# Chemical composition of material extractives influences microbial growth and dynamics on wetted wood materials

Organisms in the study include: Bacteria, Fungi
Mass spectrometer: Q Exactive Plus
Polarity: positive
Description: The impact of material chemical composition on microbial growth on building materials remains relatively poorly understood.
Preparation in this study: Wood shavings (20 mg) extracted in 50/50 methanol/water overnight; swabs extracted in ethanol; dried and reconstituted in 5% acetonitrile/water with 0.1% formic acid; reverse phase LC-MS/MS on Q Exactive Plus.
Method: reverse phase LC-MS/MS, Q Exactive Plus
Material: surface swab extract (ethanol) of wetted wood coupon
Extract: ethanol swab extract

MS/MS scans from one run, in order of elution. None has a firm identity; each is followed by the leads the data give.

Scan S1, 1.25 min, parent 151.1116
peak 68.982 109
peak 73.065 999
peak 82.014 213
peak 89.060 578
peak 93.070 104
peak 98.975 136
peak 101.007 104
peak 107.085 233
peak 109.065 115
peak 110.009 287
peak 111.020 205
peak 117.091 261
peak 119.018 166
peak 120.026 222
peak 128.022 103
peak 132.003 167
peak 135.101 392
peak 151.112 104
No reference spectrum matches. No formula scored well.

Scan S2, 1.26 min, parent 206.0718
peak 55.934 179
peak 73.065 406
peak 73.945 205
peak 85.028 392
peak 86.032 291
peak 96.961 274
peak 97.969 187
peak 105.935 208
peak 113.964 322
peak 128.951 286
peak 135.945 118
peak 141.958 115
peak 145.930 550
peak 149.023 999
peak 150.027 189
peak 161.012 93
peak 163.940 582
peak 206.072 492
Probably not a sample metabolite as such: iron adduct ion, FeC6H18N2O2+.

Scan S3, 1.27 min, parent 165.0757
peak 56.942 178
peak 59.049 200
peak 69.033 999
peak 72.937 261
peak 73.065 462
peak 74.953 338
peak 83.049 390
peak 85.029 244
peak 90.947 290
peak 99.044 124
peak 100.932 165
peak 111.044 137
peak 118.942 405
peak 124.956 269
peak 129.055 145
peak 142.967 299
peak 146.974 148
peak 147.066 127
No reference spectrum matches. No formula scored well. Fragments with one fitting formula: 59.049 C3H7O+.
